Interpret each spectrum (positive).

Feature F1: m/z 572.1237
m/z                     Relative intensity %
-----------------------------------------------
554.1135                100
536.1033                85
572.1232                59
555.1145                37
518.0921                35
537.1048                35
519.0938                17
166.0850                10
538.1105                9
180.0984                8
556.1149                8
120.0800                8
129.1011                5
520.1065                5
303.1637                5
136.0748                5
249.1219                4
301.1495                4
Precursor loses H2O to 554.1135, 2 H2O to 536.1033, 3 H2O to 518.0921. Formula: undetermined. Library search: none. RT 329 s.

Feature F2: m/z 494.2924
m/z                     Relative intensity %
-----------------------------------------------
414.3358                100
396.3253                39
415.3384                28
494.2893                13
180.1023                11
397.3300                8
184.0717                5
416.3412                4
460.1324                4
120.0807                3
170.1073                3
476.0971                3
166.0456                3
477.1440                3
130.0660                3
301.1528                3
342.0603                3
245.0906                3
Precursor loses SO3 to 414.3358. C27H44NO5S+; most likely C27H43NO5S as [M+H]+. No structure assigned. A better scan would help confirm this. Confidence 0.76. RT 335 s.

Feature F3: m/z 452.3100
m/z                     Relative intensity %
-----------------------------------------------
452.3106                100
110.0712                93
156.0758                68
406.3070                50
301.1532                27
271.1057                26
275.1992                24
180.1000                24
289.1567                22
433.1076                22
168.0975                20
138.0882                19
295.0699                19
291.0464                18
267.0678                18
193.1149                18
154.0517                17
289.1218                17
Precursor loses CH2O2 to 406.3070. C24H42N3O5+; most likely C24H41N3O5 as [M+H]+. No structure assigned. A better scan would help confirm this. Confidence 0.74. RT 340 s.

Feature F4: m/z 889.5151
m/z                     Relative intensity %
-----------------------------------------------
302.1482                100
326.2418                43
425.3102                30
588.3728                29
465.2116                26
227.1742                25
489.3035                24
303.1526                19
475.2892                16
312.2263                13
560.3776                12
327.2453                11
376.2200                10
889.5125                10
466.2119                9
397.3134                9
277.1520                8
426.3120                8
[M+H]+ of C47H68N8O9; a weak lead is CC(C)CC(N)C(=O)NC(CC(C)C)C(=O)NC(C(=O)NC(C(=O)NC(Cc1ccc(O)cc1)C(=O)N1CCCC1C(=O)NC(Cc1c[nH]c2ccccc12)C(=O)O)C(C)C)C(C)C or something close to it. A better scan would help confirm this. Confidence 0.59. RT 347 s.
Structure candidates for C47H68N8O9 [M+H]+, most likely first: CC(C)CC(N)C(=O)NC(CC(C)C)C(=O)NC(C(=O)NC(C(=O)NC(Cc1ccc(O)cc1)C(=O)N1CCCC1C(=O)NC(Cc1c[nH]c2ccccc12)C(=O)O)C(C)C)C(C)C 0.59; other 0.41

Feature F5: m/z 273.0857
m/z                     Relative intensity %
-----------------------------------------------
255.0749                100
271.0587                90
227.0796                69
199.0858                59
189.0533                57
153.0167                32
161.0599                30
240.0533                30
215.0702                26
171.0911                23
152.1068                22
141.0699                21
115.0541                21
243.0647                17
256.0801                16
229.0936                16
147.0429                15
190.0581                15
Precursor loses H2O to 255.0749, CO2 to 229.0936, CH2O2 to 227.0796, C2H2O3 to 199.0858. Ion formula probably C14H13N2O4+. A better scan would help confirm this. Confidence 0.72. RT 349 s.

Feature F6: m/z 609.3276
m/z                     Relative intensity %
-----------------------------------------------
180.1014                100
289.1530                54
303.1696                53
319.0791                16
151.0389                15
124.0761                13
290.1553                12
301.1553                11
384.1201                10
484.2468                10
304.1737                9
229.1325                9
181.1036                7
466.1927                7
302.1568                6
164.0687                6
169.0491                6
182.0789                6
C33H45N4O7+; most likely C33H44N4O7 as [M+H]+. No structure assigned. Class: Tetrapyrroles and derivatives. A better scan would help confirm this. Confidence 0.80. RT 352 s.
Structure candidates for C33H44N4O7 [M+H]+, most likely first: CCC1=C(C)C(Cc2[nH]c(Cc3[nH]c(CC4NC(=O)C(C)=C4CCO)c(C)c3CCC(=O)O)c(CCC(=O)O)c2C)NC1=O 0.22; CC=C1C(=O)NC(Cc2[nH]c(Cc3[nH]c(=CC4NC(=O)C(C)C4CC)c(=CO)c3CCC(=O)O)c(CCC(=O)O)c2C)C1C 0.03; CCC1C(=O)NC(Cc2[nH]c(Cc3[nH]c(C=C4NC(=O)C(C)C4CC)c(C)c3CCC(=O)O)c(CCC(=O)O)c2C)C1=CO 0.03; other 0.72

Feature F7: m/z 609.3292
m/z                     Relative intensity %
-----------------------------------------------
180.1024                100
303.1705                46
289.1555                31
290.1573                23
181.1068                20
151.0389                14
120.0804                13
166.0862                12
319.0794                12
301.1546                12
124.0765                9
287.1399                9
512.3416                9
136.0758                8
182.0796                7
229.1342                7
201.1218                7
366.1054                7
C33H45N4O7+; most likely C33H44N4O7 as [M+H]+. No structure assigned. Class: Tetrapyrroles and derivatives. A better scan would help confirm this. Confidence 0.81. RT 356 s.
Structure candidates for C33H44N4O7 [M+H]+, most likely first: CCC1=C(C)C(Cc2[nH]c(Cc3[nH]c(CC4NC(=O)C(C)=C4CCO)c(C)c3CCC(=O)O)c(CCC(=O)O)c2C)NC1=O 0.25; CC=C1C(=O)NC(Cc2[nH]c(Cc3[nH]c(=CC4NC(=O)C(C)C4CC)c(=CO)c3CCC(=O)O)c(CCC(=O)O)c2C)C1C 0.03; CCC1C(=O)NC(Cc2[nH]c(Cc3[nH]c(C=C4NC(=O)C(C)C4CC)c(C)c3CCC(=O)O)c(CCC(=O)O)c2C)C1=CO 0.03; other 0.69

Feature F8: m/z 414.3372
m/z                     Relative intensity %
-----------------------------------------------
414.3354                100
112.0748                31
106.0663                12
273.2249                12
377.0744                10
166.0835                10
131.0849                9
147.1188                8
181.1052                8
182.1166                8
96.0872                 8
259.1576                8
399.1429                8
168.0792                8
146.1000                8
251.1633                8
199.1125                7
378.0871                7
Ion formula probably C27H44NO2+. Confidence 0.66. RT 356 s.
Structure candidates for C27H43NO2 [M+H]+, most likely first: Rubijervine, CC1CCC2C(C)C3C(CC4C5CC=C6CC(O)CCC6(C)C5CC(O)C43C)N2C1 0.12; Leptinidine, CC1CC(O)C2C(C)C3C(CC4C5CC=C6CC(O)CCC6(C)C5CCC43C)N2C1 0.03; other 0.85

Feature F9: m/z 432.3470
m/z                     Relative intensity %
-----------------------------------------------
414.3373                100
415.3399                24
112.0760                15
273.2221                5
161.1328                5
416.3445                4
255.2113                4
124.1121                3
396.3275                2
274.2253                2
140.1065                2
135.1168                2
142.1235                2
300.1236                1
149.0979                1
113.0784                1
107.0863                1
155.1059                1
Precursor loses H2O to 414.3373. [M+H]+ of C27H45NO3; a weak lead is CC1CNC2C(C)C3C(CC4C5CCC6CC(O)CCC6(C)C5CCC43C)OC2(O)C1 or something close to it. Class: Steroids and steroid derivatives. Confidence 0.51. RT 357 s.
Structure candidates for C27H45NO3 [M+H]+, most likely first: CC1CNC2C(C)C3C(CC4C5CCC6CC(O)CCC6(C)C5CCC43C)OC2(O)C1 0.35; CC1CNC2(CC1O)OC1CC3C4CCC5CC(O)CCC5(C)C4CCC3(C)C1C2C 0.06; Peimine, CC1CCC2N(C1)CC1C3CC4C(CC(O)C5CC(O)CCC54C)C3CCC1C2(C)O 0.03; other 0.56

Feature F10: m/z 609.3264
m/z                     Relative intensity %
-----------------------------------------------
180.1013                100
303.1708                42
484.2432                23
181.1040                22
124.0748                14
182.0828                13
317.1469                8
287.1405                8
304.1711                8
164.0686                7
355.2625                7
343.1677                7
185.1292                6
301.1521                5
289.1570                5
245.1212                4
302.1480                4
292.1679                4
C33H45N4O7+; most likely C33H44N4O7 as [M+H]+. No structure assigned. Class: Tetrapyrroles and derivatives. Confidence 0.82. RT 364 s.
Structure candidates for C33H44N4O7 [M+H]+, most likely first: CCC1=C(C)C(Cc2[nH]c(Cc3[nH]c(CC4NC(=O)C(C)=C4CCO)c(C)c3CCC(=O)O)c(CCC(=O)O)c2C)NC1=O 0.30; CC=C1C(=O)NC(Cc2[nH]c(Cc3[nH]c(=CC4NC(=O)C(C)C4CC)c(=CO)c3CCC(=O)O)c(CCC(=O)O)c2C)C1C 0.04; CCC1C(=O)NC(Cc2[nH]c(Cc3[nH]c(C=C4NC(=O)C(C)C4CC)c(C)c3CCC(=O)O)c(CCC(=O)O)c2C)C1=CO 0.04; other 0.62

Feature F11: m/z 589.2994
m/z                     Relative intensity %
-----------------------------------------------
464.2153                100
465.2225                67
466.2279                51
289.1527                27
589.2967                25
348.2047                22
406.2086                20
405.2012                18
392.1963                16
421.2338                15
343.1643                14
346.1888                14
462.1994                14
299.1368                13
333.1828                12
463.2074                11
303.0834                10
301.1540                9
C33H41N4O6+; most likely C33H40N4O6 as [M+H]+. No structure assigned. Class: Tetrapyrroles and derivatives. Confidence 0.84. RT 366 s.
Structure candidates for C33H40N4O6 [M+H]+, most likely first: CC=C1C(=CC2=NC(=Cc3[nH]c(CC4NC(=O)C(CC)=C4C)c(C)c3CCC(=O)O)C(CCC(=O)O)=C2C)NC(=O)C1C (in silico) 0.13; other 0.87

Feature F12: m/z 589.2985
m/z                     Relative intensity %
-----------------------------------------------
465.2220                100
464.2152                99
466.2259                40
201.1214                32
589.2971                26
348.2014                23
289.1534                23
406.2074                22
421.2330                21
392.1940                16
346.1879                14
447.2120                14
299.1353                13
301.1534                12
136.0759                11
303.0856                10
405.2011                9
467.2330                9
C33H41N4O6+; most likely C33H40N4O6 as [M+H]+. No structure assigned. Confidence 0.83. RT 367 s.
Structure candidates for C33H40N4O6 [M+H]+, most likely first: CC=C1C(=CC2=NC(=Cc3[nH]c(CC4NC(=O)C(CC)=C4C)c(C)c3CCC(=O)O)C(CCC(=O)O)=C2C)NC(=O)C1C (in silico) 0.13; other 0.87

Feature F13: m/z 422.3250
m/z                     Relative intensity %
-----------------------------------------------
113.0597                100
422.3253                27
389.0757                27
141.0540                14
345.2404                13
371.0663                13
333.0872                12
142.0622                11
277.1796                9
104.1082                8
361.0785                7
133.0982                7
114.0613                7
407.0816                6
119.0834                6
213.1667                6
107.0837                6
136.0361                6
Small ions: 104.1082 C5H14NO+. Formula: undetermined. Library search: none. RT 378 s.

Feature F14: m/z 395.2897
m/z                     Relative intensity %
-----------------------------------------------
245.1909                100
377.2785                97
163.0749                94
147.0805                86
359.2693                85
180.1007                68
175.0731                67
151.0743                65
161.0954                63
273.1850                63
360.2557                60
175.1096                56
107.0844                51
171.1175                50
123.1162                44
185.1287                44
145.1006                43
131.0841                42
Precursor loses H2O to 377.2785, 2 H2O to 359.2693. Ranked ion formulas (unconfirmed): C22H39N2O4+ (91% of fragment height). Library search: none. RT 379 s.

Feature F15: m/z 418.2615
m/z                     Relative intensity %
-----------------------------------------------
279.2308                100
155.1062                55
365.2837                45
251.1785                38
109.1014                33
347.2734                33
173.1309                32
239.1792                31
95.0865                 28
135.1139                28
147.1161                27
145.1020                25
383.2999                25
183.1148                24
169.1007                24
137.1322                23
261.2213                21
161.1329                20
C21H40NO5S+; most likely C21H39NO5S as [M+H]+. No structure assigned. A better scan would help confirm this. Confidence 0.72. RT 381 s.

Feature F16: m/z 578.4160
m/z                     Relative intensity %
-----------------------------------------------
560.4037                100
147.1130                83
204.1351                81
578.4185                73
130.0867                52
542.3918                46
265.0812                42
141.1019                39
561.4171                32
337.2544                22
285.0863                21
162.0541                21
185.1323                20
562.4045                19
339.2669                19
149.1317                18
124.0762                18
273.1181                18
Precursor loses H2O to 560.4037, 2 H2O to 542.3918. Ion formula probably C32H56N3O6+. Confidence 0.59. RT 381 s.
Structure candidates for C32H55N3O6 [M+H]+, most likely first: CC(CCC(=O)NCC(=O)NC(CCCCN)C(=O)O)C1CCC2C3CCC4CC(O)CCC4(C)C3CC(O)C12C 0.34; CC(NC(=O)CCC(C)C1CCC2C3C(O)CC4CC(O)CCC4(C)C3CCC12C)C(=O)NC(CCCN)C(=O)O (in silico) 0.04; other 0.62

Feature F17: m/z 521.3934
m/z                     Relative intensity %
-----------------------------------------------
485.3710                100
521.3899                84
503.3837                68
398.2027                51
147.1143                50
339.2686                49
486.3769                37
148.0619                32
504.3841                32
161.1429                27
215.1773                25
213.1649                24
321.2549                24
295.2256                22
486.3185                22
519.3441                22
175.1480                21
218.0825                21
Precursor loses H2O to 503.3837, 2 H2O to 485.3710. Formula: undetermined. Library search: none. RT 383 s.

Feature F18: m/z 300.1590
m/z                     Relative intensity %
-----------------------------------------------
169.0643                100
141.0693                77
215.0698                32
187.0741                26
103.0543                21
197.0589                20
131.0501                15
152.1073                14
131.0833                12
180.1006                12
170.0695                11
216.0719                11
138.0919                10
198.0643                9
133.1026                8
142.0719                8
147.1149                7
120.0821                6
Tentatively O=C(C=CC=CC=Cc1ccc(O)c(O)c1)N1CCCCC1 (C18H21NO3, [M+H]+). Confidence 0.64. RT 383 s.
Structure candidates for C18H21NO3 [M+H]+, most likely first: O=C(C=CC=CC=Cc1ccc(O)c(O)c1)N1CCCCC1 0.64; other 0.36

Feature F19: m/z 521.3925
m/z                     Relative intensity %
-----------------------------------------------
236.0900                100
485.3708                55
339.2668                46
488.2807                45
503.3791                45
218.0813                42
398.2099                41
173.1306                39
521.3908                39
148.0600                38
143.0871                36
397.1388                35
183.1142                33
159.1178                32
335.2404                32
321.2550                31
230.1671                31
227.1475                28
Precursor loses H2O to 503.3791, 2 H2O to 485.3708. C30H53N2O5+; most likely C30H52N2O5 as [M+H]+. No structure assigned. A better scan would help confirm this. Confidence 0.74. RT 385 s.
Structure candidates for C30H52N2O5 [M+H]+, most likely first: Lys-DCA, CC(CCC(=O)NC(CCCCN)C(=O)O)C1CCC2C3CCC4CC(O)CCC4(C)C3CC(O)C12C 0.07; Lys-CDCA, CC(CCC(=O)NC(CCCCN)C(=O)O)C1CCC2C3C(O)CC4CC(O)CCC4(C)C3CCC12C 0.04; CC(CCC(=O)NCCCCC(N)C(=O)O)C1CCC2C3C(O)CC4CC(O)CCC4(C)C3CCC12C (in silico) 0.04; other 0.85

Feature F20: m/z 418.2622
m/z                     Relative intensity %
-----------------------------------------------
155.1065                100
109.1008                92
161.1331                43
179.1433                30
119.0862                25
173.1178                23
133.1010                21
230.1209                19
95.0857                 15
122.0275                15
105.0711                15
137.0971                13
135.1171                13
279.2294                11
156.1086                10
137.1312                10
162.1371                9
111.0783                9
C21H40NO5S+; most likely C21H39NO5S as [M+H]+. No structure assigned. Confidence 0.76. RT 386 s.

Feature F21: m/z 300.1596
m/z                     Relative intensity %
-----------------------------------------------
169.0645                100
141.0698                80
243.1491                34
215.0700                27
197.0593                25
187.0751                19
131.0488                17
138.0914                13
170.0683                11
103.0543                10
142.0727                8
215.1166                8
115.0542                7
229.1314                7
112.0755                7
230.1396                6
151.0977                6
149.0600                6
Tentatively O=C(C=CC=CC=Cc1ccc(O)c(O)c1)N1CCCCC1 (C18H21NO3, [M+H]+). Confidence 0.52. RT 387 s.
Structure candidates for C18H21NO3 [M+H]+, most likely first: O=C(C=CC=CC=Cc1ccc(O)c(O)c1)N1CCCCC1 0.52; other 0.48

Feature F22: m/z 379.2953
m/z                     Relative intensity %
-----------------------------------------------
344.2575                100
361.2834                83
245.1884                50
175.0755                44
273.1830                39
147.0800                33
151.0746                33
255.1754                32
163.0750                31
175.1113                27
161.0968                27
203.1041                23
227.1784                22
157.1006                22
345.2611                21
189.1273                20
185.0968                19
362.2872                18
Precursor loses H2O to 361.2834, H2O + NH3 to 344.2575. Ion formula probably C22H39N2O3+. Confidence 0.54. RT 388 s.

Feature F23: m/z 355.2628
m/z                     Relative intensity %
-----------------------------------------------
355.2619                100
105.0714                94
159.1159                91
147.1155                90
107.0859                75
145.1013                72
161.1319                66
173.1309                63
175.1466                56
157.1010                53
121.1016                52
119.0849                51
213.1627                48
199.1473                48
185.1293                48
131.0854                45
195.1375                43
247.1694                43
Ion formula probably C24H35O2+. Confidence 0.80. RT 388 s.

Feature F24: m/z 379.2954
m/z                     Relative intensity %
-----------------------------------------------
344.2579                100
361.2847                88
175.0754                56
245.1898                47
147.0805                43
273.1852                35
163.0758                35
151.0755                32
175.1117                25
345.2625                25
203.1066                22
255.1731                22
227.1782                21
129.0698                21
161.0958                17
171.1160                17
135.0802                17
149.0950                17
Precursor loses H2O to 361.2847, H2O + NH3 to 344.2579. Ion formula probably C22H39N2O3+. Confidence 0.54. RT 389 s.

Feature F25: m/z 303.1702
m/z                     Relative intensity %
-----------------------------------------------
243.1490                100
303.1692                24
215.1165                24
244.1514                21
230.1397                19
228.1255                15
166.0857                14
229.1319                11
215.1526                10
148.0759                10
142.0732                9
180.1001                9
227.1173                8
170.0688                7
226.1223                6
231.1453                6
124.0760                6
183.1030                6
Precursor loses C2H4O2 to 243.1490. [M+H]+ of C17H22N2O3; a weak lead is CCC1=C(C)C(=O)NC1=Cc1[nH]c(C)c(CCC(=O)O)c1C or something close to it. Confidence 0.51. RT 389 s.
Structure candidates for C17H22N2O3 [M+H]+, most likely first: CCC1=C(C)C(=O)NC1=Cc1[nH]c(C)c(CCC(=O)O)c1C 0.29; CCC1=C(CC)C(=Cc2[nH]cc(CCC(=O)O)c2C)NC1=O 0.05; CCC1=C(C)C(=O)NC1=Cc1cc(C)c(CCCC(=O)O)[nH]1 0.04; other 0.62

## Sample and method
Listed for the study as a whole: Homo sapiens, Rattus norvegicus
Mass spectrometer: maXis
Preparation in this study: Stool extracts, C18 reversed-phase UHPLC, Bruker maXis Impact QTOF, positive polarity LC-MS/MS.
Material: stool
Method: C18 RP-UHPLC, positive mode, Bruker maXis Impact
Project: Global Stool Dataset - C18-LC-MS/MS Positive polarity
